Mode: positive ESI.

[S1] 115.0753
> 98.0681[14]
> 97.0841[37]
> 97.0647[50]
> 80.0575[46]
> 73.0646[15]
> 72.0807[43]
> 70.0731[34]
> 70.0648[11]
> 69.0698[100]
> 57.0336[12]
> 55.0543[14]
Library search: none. No confident formula. Mass differences fit H2O to 97.0647, CH2O2 to 69.0698. By mass alone: 97.0647 C6H9O+, 73.0646 C4H9O+, 70.0648 C4H8N+, 69.0698 C5H9+, 57.0336 C3H5O+, 55.0543 C4H7+. The spectrum may be mixed. tR 1274 s. Energy setting: 40.

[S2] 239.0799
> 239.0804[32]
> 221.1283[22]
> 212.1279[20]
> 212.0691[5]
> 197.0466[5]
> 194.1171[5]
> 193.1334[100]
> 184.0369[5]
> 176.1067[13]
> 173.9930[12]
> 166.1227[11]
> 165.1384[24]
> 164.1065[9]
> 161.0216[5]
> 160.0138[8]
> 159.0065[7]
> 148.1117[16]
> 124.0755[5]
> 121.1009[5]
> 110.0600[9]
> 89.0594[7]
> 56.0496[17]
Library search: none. No confident formula. By mass alone: 164.1065 C10H14NO+, 110.0600 C6H8NO+, 89.0594 C4H9O2+, 56.0496 C3H6N+. The spectrum may be mixed. tR 1274 s. Energy setting: 40.

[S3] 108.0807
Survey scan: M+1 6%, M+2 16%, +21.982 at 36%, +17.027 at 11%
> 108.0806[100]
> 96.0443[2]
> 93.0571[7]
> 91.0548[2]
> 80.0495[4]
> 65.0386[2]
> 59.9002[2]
Main product ions: 91.0548 C7H7+, 80.0495 C5H6N+, 65.0386 C5H5+. Ion C7H10N+, likely [M+H]+ of C7H9N; structure open. tR 1272 s. Energy setting: 40.
Structure candidates for C7H9N [M+H]+, most likely first: 3-ethylpyridine, CCc1cccnc1: 21%; 2-ethylpyridine, CCc1ccccn1: 10%; 4-Methylaniline, Cc1ccc(N)cc1: 5%; 4-ethylpyridine, CCc1ccncc1: 4%; o-Toluidine, Cc1ccccc1N: 3%; something else: 57%

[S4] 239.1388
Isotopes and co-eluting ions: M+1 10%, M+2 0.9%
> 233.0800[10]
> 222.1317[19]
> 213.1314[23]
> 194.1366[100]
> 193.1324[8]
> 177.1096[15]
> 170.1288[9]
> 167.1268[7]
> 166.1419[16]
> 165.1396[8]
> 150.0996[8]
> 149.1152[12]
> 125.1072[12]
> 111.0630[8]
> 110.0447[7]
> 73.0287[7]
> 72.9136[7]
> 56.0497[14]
Ion formula probably C12H19N2O3+. This ion alone may not settle the call. Much of the strong signal is not assigned to this ion. tR 1273 s. Energy setting: 40.

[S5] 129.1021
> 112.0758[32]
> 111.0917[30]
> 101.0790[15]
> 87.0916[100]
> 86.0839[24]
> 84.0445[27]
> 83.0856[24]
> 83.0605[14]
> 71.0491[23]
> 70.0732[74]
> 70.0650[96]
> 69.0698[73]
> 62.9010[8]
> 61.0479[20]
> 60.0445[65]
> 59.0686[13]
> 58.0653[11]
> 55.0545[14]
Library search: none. No confident formula. Mass differences fit NH3 to 112.0758, C2H2O to 87.0916. By mass alone: 112.0758 C6H10NO+, 111.0917 C6H11N2+, 87.0916 C4H11N2+, 84.0445 C4H6NO+, 83.0856 C6H11+, 70.0650 C4H8N+, 69.0698 C5H9+, 60.0445 C2H6NO+. Possible markers: 84.0445 (glutamate or glutamine fragment), 70.0650 (proline immonium). The spectrum may be mixed. tR 1275 s. Energy setting: 40.

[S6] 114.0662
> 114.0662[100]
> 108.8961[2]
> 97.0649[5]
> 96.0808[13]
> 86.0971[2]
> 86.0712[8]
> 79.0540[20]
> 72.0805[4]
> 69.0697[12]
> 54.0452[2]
Ion formula probably C4H8N3O+. The call may need more than this one scan. The spectrum may be mixed. tR 1275 s. Energy setting: 40.

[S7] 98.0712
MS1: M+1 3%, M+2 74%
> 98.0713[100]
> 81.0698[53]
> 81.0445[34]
Composition C4H8N3+; not identified further. This scan alone may not settle the call. tR 1278 s. Energy setting: 40.

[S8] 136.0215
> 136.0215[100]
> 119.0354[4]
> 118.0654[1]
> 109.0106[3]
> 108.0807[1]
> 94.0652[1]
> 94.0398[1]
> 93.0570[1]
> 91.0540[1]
Ion formula probably C7H6NS+. The spectrum may be mixed. tR 1273 s. Energy setting: 40.

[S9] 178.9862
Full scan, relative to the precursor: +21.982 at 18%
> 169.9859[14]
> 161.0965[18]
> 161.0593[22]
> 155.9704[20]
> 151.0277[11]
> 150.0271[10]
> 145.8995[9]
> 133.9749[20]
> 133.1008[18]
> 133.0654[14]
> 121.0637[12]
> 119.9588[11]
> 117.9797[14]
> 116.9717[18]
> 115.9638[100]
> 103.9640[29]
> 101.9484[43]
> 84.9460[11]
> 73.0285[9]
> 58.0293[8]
Likely inorganic or metal-containing ion. tR 1277 s. Energy setting: 40.

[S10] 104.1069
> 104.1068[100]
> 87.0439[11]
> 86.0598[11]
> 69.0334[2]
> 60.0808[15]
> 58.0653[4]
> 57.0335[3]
Fragments: 60.0808 C3H10N+, 58.0653 C3H8N+, 57.0335 C3H5O+. Tentatively Choline, C[N+](C)(C)CCO (C5H14NO, [M]+). The spectrum may be mixed. tR 1272 s. Energy setting: 40.

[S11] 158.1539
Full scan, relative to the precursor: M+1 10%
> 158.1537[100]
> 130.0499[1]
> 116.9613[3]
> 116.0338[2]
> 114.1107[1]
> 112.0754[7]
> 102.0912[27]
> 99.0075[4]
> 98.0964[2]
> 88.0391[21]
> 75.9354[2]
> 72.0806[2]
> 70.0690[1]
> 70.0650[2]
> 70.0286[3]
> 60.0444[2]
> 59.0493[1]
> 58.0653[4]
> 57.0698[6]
Fragment formulas: 102.0912 C5H12NO+, 98.0964 C6H12N+, 72.0806 C4H10N+, 70.0650 C4H8N+, 58.0653 C3H8N+, 57.0698 C4H9+. Ion C9H20NO+, likely [M+H]+ of C9H19NO; structure open. tR 1272 s. Energy setting: 40.

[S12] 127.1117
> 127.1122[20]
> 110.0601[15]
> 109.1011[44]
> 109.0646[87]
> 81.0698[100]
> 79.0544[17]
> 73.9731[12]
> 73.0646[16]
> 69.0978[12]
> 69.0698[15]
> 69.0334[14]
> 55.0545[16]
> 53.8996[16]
Fragments: 109.1011 C8H13+, 81.0698 C6H9+, 79.0544 C6H7+, 73.0646 C4H9O+. Ion C8H15O+, likely [M+H]+ of C8H14O; structure open. The spectrum may be mixed. tR 1272 s. Energy setting: 40.

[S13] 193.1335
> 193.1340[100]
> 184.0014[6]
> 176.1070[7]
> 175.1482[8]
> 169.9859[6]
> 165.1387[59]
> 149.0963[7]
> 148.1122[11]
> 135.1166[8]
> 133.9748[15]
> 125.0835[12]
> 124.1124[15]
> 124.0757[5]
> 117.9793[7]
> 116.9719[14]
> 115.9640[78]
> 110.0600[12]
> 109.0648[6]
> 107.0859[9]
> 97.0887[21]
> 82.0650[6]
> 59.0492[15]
Peaks explained: 165.1387 C10H17N2+, 148.1122 C10H14N+, 124.1124 C8H14N+, 110.0600 C6H8NO+, 107.0859 C8H11+, 59.0492 C3H7O+. Composition C11H17N2O+; not identified further. The spectrum may be mixed. tR 1276 s. Energy setting: 40.

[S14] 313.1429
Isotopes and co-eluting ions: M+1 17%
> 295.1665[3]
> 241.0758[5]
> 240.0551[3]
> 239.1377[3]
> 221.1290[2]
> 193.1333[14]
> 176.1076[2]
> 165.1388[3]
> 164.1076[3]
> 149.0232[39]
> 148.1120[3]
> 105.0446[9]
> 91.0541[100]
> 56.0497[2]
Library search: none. No confident formula. By mass alone: 105.0446 C6H5N2+, 91.0541 C7H7+. Possible markers: 91.0541 (benzyl or tropylium). tR 1273 s. Energy setting: 40.

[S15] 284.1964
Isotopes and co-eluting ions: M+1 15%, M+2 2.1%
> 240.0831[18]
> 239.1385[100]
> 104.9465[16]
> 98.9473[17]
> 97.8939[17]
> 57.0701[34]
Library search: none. Ranked ion formulas (unconfirmed): C14H26N3O3+ 0.30. Mass differences fit C2H7N to 239.1385. By mass alone: 57.0701 C4H9+. tR 1275 s. Energy setting: 40.

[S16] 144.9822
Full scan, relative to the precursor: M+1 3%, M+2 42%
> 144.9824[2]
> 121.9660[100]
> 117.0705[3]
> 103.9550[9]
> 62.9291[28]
Likely inorganic or metal-containing ion. tR 1277 s. Energy setting: 40.

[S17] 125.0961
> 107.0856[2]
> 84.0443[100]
Ion formula probably C8H13O+. The spectrum may be mixed. tR 1277 s. Energy setting: 40.

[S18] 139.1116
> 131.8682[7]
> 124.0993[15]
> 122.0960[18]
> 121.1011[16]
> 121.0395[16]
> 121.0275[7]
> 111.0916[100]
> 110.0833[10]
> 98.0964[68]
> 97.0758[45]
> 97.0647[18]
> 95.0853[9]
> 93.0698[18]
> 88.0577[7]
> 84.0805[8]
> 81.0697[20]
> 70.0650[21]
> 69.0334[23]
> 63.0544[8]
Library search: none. No confident formula. By mass alone: 111.0916 C6H11N2+, 98.0964 C6H12N+, 97.0758 C5H9N2+, 97.0647 C6H9O+, 93.0698 C7H9+, 81.0697 C6H9+, 70.0650 C4H8N+, 69.0334 C4H5O+. Possible markers: 70.0650 (proline immonium). The spectrum may be mixed. tR 1274 s. Energy setting: 40.

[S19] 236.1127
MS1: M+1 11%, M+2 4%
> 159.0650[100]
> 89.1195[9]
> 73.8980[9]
Tentatively triacetin, CC(=O)OCC(COC(C)=O)OC(C)=O or a related isomer (C9H14O6, [M+NH4]+). tR 1275 s. Energy setting: 40.
Structure candidates for C9H14O6 [M+NH4]+, most likely first: triacetin, CC(=O)OCC(COC(C)=O)OC(C)=O: 48%; dimethyl 3-acetyloxypentanedioate, COC(=O)CC(CC(=O)OC)OC(C)=O: 3%; something else: 49%

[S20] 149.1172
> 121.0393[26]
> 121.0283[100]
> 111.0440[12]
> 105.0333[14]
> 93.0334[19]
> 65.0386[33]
Ion formula probably C7H17O3+. The spectrum may be mixed. tR 1277 s. Energy setting: 40.

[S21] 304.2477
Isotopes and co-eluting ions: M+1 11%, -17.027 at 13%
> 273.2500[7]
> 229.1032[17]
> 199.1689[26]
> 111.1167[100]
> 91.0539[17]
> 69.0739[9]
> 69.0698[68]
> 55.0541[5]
Peaks explained: 199.1689 C12H23O2+, 111.1167 C8H15+, 91.0539 C7H7+, 69.0698 C5H9+, 55.0541 C4H7+. Likely 2,2,4-Trimethyl-1,3-pentadienol diisobutyrate, CC(C)C(=O)OCC(C)(C)C(OC(=O)C(C)C)C(C)C or a close isomer (C16H30O4, [M+NH4]+). Class: Carboxylic acids and derivatives. tR 1273 s. Energy setting: 40.
Structure candidates for C16H30O4 [M+NH4]+, most likely first: 2,2,4-Trimethyl-1,3-pentadienol diisobutyrate, CC(C)C(=O)OCC(C)(C)C(OC(=O)C(C)C)C(C)C: 44%; something else: 56%

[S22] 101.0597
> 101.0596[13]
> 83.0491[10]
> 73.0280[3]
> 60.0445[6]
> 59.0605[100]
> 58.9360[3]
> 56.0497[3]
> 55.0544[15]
Composition C5H9O2+; not identified further. This scan alone may not settle the call. Much of the strong signal is not assigned to this ion. The spectrum may be mixed. tR 1276 s. Energy setting: 40.

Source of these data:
Acquired on: Thermo Q Exactive HF-X Orbitrap
Run type: pooled QC
Method: data-dependent MS/MS, positive mode
This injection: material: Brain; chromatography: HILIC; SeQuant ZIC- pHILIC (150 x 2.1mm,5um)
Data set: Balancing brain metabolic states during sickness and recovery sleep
